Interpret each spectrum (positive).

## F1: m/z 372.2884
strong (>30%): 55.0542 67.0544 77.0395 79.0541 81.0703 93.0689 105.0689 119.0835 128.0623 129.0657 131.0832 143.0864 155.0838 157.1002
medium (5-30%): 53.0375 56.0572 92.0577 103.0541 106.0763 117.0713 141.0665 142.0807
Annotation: Best ion formula, uncertain: C24H38NO2+. Observed at 106 s.
Assigned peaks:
- 53.0375: C4H5+
- 55.0542: C4H7+
- 67.0544: C5H7+
- 77.0395: C6H5+
- 79.0541: C6H7+
- 81.0703: C6H9+
- 93.0689: C7H9+
- 103.0541: C8H7+
- 105.0689: C8H9+
- 143.0864: C11H11+
- 155.0838: C12H11+
- 157.1002: C12H13+

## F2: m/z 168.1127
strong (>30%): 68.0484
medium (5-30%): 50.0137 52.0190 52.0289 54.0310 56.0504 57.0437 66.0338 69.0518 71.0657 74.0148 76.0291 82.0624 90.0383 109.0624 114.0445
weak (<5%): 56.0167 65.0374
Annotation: Likely formula C8H13N3O ([M+H]+, ion C8H14N3O+). This scan alone may not settle the call. Observed at 59 s.
Assigned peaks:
- 56.0504: C3H6N+
- 57.0437: C2H5N2+
- 65.0374: C5H5+
- 66.0338: C4H4N+
- 68.0484: C4H6N+

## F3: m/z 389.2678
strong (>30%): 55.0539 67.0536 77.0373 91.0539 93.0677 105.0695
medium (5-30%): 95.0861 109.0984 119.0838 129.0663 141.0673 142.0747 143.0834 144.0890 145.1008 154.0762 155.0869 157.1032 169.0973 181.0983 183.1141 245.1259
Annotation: Best ion formula, uncertain: C24H37O4+. Observed at 109 s.
Assigned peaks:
- 55.0539: C4H7+
- 67.0536: C5H7+
- 77.0373: C6H5+
- 91.0539: C7H7+
- 95.0861: C7H11+
- 105.0695: C8H9+
- 119.0838: C9H11+
- 145.1008: C11H13+

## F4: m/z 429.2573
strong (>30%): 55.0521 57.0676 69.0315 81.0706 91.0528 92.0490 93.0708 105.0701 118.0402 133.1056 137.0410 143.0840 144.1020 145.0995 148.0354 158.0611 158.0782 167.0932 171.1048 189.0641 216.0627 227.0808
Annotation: Best ion formula, uncertain: C24H38NaO5+. This scan alone may not settle the call. Much of the strong signal is not assigned to this ion. Observed at 111 s.

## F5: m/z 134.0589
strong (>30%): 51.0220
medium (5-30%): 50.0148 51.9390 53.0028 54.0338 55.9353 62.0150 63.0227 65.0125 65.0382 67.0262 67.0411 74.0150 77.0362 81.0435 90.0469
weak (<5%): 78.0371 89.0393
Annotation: Likely formula C8H7NO ([M+H]+, ion C8H8NO+). Observed at 44 s.
Assigned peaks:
- 51.0220: C4H3+ (loss of C4H5NO)
- 53.0028: C3HO+ (loss of C5H7N)
- 54.0338: C3H4N+ (loss of C5H4O)
- 63.0227: C5H3+ (loss of C3H5NO)
- 65.0382: C5H5+ (loss of C3H3NO)

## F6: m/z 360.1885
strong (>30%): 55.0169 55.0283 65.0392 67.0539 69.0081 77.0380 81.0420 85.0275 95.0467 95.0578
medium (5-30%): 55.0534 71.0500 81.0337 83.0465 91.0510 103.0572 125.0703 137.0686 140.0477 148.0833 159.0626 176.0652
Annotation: Low-mass fragments fit 69.0081 C2HN2O+, 65.0392 C5H5+, 55.0534 C4H7+, 55.0283 C2H3N2+, 55.0169 C3H3O+. No formula scored well. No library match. Observed at 94 s.

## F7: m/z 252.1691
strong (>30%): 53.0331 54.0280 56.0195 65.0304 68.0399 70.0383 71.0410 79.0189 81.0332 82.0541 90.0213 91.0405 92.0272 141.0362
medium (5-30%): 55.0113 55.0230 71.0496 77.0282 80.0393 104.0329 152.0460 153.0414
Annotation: Low-mass fragments fit 70.0383 C2H4N3+. No formula scored well. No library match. Observed at 86 s.

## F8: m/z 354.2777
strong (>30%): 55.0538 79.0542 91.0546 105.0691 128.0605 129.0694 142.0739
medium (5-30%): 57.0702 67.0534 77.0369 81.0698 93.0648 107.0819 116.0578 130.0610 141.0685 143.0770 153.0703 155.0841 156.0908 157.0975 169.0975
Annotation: Best ion formula, uncertain: C24H36NO+. Another ion of the same compound would help confirm this. Observed at 107 s.
Assigned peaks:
- 55.0538: C4H7+
- 57.0702: C4H9+
- 67.0534: C5H7+
- 77.0369: C6H5+
- 79.0542: C6H7+
- 81.0698: C6H9+
- 91.0546: C7H7+
- 105.0691: C8H9+
- 129.0694: C10H9+
- 141.0685: C11H9+
- 153.0703: C12H9+
- 155.0841: C12H11+

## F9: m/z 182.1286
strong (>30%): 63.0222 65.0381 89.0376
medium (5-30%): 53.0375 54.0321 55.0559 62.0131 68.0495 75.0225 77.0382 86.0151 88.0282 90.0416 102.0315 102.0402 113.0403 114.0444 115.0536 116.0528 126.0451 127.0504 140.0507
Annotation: Best ion formula, uncertain: C9H16N3O+. Observed at 71 s.
Assigned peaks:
- 53.0375: C4H5+
- 54.0321: C3H4N+
- 63.0222: C5H3+
- 65.0381: C5H5+
- 68.0495: C4H6N+
- 77.0382: C6H5+
- 89.0376: C7H5+ (loss of C2H11N3O)

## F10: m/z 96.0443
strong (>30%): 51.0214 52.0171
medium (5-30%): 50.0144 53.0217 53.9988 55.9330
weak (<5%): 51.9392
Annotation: Likely formula C5H5NO ([M+H]+, ion C5H6NO+). This scan alone may not settle the call. Observed at 23 s.
Structure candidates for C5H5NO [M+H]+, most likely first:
- 2-Pyridone, O=c1cccc[nH]1, p=0.33
- 3-hydroxypyridine, Oc1cccnc1, p=0.03
- not listed, p=0.64
Assigned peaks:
- 51.0214: C4H3+ (loss of CH3NO)
- 52.0171: C3H2N+ (loss of C2H4O)
- 53.9988: C2NO+ (loss of C3H6)

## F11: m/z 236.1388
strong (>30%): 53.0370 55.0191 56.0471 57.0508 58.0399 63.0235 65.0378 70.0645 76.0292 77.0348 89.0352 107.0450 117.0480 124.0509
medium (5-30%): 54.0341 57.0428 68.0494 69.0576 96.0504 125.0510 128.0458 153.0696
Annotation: Low-mass fragments fit 70.0645 C4H8N+, 68.0494 C4H6N+, 63.0235 C5H3+, 55.0191 C3H3O+, 54.0341 C3H4N+. Tentative formulas, best first: C12H18N3O2+, score 0.19. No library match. Observed at 98 s.

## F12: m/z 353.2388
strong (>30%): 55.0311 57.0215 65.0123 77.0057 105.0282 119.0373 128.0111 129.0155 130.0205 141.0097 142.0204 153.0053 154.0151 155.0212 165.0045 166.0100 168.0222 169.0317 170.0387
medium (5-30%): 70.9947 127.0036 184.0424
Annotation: No formula scored well. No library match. Observed at 110 s.

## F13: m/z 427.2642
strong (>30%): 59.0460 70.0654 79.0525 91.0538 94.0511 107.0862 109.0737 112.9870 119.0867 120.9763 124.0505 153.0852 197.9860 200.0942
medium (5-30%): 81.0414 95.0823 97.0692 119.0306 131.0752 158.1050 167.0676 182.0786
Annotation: Low-mass fragments fit 107.0862 C8H11+, 70.0654 C4H8N+. No formula scored well. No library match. Observed at 98 s.

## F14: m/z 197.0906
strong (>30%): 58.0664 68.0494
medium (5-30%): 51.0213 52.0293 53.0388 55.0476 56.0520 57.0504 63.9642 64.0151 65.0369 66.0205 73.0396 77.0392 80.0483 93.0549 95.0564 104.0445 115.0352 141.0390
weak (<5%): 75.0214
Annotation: Composition C9H13N2O3+; not identified further. This scan alone may not settle the call. Observed at 52 s.
Assigned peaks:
- 51.0213: C4H3+
- 53.0388: C4H5+
- 58.0664: C3H8N+
- 65.0369: C5H5+
- 68.0494: C4H6N+
- 73.0396: C2H5N2O+
- 77.0392: C6H5+
- 80.0483: C5H6N+
- 93.0549: C3H9O3+

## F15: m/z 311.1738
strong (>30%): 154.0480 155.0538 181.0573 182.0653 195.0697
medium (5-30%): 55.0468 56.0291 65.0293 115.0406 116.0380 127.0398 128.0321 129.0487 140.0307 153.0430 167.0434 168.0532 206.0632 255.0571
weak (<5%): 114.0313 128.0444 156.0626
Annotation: Best ion formula, uncertain: C19H23N2O2+. This scan alone may not settle the call. Much of the strong signal is not assigned to this ion. Observed at 92 s.

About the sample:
Species: Antarctic bacteria
Instrument: Agilent QTOF
Study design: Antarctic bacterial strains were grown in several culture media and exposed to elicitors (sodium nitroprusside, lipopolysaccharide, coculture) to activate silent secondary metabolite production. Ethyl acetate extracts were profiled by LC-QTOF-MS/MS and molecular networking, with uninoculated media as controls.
Run details: medium: IMA
Title: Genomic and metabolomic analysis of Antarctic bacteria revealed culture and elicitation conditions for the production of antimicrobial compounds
